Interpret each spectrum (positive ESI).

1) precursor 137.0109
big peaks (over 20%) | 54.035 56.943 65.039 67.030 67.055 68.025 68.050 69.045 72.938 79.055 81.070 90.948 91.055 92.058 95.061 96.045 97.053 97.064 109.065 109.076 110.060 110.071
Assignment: Ion formula probably C4H6KN2O+. This ion alone may not settle the call. Retention 243 s.

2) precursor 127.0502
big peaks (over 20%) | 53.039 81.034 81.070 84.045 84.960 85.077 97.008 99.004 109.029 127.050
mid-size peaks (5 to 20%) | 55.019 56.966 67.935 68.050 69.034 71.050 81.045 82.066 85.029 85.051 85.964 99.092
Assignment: C5H7N2O2+; most likely C5H6N2O2 as [M+H]+. No structure assigned. Retention 244 s.

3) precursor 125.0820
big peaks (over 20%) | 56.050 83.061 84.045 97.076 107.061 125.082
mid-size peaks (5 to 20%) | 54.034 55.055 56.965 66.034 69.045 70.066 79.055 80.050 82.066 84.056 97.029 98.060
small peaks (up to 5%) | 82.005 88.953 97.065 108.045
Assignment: C5H9N4+; most likely C5H8N4 as [M+H]+. No structure assigned. Retention 244 s.

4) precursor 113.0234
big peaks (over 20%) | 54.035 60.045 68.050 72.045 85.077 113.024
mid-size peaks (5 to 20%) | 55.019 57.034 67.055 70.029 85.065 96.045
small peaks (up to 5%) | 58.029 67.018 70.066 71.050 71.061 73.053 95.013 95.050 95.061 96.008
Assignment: Ion formula probably C5H5O3+. The call may need more than this one scan. Much of the strong signal is not assigned to this ion. Retention 245 s.

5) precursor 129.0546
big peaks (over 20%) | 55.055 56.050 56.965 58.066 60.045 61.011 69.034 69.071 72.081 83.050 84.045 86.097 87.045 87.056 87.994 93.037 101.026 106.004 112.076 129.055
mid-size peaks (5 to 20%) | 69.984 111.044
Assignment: Precursor loses C2H2O to 87.045, CH2O2 to 83.050, C2H4O2 to 69.034, C2H2O3 to 55.055. Fragments with one fitting formula: 111.044 C6H7O2+, 87.056 C3H7N2O+, 87.045 C4H7O2+, 84.045 C4H6NO+, 83.050 C5H7O+, 69.071 C5H9+, 69.034 C4H5O+, 60.045 C2H6NO+, 56.050 C3H6N+, 55.055 C4H7+. Formula: undetermined. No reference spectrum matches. Retention 247 s.

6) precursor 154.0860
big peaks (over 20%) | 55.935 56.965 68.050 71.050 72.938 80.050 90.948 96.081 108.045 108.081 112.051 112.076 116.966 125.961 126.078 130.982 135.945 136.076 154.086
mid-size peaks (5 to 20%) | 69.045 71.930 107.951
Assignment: Composition C8H12NO2+; not identified further. Retention 248 s.

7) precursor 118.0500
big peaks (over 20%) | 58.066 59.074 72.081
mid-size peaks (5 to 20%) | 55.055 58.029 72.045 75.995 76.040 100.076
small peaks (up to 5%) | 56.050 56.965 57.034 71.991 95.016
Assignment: Precursor loses C2H2O to 76.040. Fragments with one fitting formula: 76.040 C2H6NO2+, 72.045 C3H6NO+, 58.066 C3H8N+, 58.029 C2H4NO+, 55.055 C4H7+. Formula: undetermined. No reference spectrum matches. Retention 251 s.

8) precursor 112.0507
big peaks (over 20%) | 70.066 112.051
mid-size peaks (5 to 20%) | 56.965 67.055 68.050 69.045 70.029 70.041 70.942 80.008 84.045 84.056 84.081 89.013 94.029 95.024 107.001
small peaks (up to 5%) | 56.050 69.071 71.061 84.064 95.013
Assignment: Ion formula probably C4H6N3O+. The call may need more than this one scan. Retention 252 s.

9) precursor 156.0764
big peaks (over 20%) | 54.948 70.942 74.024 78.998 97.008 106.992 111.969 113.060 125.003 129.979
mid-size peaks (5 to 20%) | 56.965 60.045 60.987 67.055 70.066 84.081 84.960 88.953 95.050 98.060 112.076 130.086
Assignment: Composition C6H10N3O2+; not identified further. This ion alone may not settle the call. Much of the strong signal is not assigned to this ion. Retention 252 s.

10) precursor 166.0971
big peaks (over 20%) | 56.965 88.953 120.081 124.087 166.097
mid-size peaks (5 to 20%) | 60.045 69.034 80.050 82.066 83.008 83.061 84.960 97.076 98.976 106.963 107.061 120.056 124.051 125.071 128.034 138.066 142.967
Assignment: Ion formula probably C8H12N3O+. (p = 0.76). Retention 256 s.
Peaks: 60.045: C2H6NO+ | 69.034: C4H5O+ | 80.050: C5H6N+ | 82.066: C5H8N+ | 83.061: C4H7N2+ | 97.076: C5H9N2+ | 107.061: C6H7N2+ | 120.056: C6H6N3+ | 124.051: C5H6N3O+ | 124.087: C6H10N3+ | 125.071: C6H9N2O+ | 138.066: C6H8N3O+ | 166.097: C8H12N3O+ precursor

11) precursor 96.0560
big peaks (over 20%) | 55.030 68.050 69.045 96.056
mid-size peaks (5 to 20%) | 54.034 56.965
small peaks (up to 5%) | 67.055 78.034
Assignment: Ion formula probably C4H6N3+. (p = 0.86). Retention 257 s.
Peaks: 54.034: C3H4N+ | 55.030: C2H3N2+ | 69.045: C3H5N2+ | 96.056: C4H6N3+ precursor

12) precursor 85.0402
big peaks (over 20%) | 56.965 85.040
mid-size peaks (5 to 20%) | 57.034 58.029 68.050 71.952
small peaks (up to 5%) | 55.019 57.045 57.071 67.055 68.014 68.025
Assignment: Precursor loses HCN to 58.029. Fragments with one fitting formula: 58.029 C2H4NO+, 57.045 C2H5N2+, 57.034 C3H5O+, 55.019 C3H3O+. Formula: undetermined. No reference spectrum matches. Retention 267 s.

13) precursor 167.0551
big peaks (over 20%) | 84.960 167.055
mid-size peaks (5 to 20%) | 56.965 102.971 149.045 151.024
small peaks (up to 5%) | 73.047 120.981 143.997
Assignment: C6H7N4O2+; most likely C6H6N4O2 as [M+H]+. No structure assigned. Much of the strong signal is not assigned to this ion. Retention 267 s.

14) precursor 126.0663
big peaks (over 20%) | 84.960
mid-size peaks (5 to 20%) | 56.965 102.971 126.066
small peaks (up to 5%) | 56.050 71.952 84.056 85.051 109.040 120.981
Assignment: Ion formula probably C5H8N3O+. This ion alone may not settle the call. Much of the strong signal is not assigned to this ion. Retention 267 s.

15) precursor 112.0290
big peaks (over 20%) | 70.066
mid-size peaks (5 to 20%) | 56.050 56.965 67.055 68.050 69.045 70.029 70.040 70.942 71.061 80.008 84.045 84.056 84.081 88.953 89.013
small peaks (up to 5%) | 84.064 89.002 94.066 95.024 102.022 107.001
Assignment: Fragments with one fitting formula: 70.029 C3H4NO+. Formula: undetermined. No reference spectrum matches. Retention 269 s.

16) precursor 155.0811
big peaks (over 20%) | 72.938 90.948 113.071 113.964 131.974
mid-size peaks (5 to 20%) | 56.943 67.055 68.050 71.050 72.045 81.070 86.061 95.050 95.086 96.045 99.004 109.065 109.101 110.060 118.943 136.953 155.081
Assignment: Ion formula probably C7H11N2O2+. This ion alone may not settle the call. Much of the strong signal is not assigned to this ion. Retention 273 s.

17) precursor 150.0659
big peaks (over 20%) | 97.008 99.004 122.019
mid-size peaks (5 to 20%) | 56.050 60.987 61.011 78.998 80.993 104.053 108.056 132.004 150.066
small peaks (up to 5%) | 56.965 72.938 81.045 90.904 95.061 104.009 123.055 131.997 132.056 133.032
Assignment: Fragments with one fitting formula: 108.056 C5H6N3+, 56.050 C3H6N+. Formula: undetermined. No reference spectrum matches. Retention 273 s.

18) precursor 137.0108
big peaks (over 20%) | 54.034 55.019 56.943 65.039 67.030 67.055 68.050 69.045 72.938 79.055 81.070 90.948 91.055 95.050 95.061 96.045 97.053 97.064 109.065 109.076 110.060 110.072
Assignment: Fragments with one fitting formula: 69.045 C3H5N2+, 55.019 C3H3O+, 54.034 C3H4N+. Formula: undetermined. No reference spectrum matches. Retention 275 s.

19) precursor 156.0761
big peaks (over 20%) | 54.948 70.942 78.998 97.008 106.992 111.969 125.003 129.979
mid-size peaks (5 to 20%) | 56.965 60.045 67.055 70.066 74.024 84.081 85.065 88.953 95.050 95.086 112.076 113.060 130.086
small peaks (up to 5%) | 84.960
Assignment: Fragments with one fitting formula: 113.060 C6H9O2+, 112.076 C6H10NO+, 85.065 C5H9O+, 84.081 C5H10N+, 74.024 C2H4NO2+, 70.066 C4H8N+, 60.045 C2H6NO+. Formula: undetermined. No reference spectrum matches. Retention 275 s.

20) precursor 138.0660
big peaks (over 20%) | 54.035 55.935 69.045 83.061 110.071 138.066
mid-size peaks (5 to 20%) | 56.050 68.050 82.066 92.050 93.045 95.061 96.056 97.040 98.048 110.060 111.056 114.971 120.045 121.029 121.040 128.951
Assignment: Ion formula probably C6H8N3O+. This ion alone may not settle the call. (p = 0.89). Retention 277 s.
Peaks: 54.035: C3H4N+ | 56.050: C3H6N+ | 68.050: C4H6N+ | 69.045: C3H5N2+ | 82.066: C5H8N+ | 83.061: C4H7N2+ | 93.045: C5H5N2+ | 95.061: C5H7N2+ | 96.056: C4H6N3+ | 97.040: C4H5N2O+ | 110.071: C5H8N3+ | 111.056: C5H7N2O+ | 121.040: C6H5N2O+ | 138.066: C6H8N3O+ precursor

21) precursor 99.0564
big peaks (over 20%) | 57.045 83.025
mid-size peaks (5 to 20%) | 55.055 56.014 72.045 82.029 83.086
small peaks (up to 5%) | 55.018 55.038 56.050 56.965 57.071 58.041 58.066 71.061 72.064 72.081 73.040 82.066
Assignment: Precursor loses HCN to 72.045, C2H2O to 57.045. Fragments with one fitting formula: 83.025 C3H3N2O+, 82.029 C4H4NO+, 72.045 C3H6NO+, 57.045 C2H5N2+, 56.014 C2H2NO+, 55.055 C4H7+. Formula: undetermined. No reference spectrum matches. Retention 277 s.

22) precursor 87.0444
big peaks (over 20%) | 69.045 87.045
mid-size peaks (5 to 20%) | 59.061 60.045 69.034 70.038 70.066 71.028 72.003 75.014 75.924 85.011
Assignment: Precursor loses H2O to 69.034. Fragments with one fitting formula: 69.034 C4H5O+. Formula: undetermined. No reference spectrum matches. Retention 278 s.

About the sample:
Species: Arabidopsis thaliana
Mass spectrometer: Q Exactive
Preparation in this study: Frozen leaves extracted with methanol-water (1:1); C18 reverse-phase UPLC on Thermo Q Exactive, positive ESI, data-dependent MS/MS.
Genotype: wild type (Col)
Extract: methanol-water (1:1)
Time: 0 h after wounding
Setting: ambient light
Method: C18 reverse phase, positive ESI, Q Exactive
Treatment: wounding
Material: leaves
Dataset: Athaliana WT mutant 0-6h positive mode
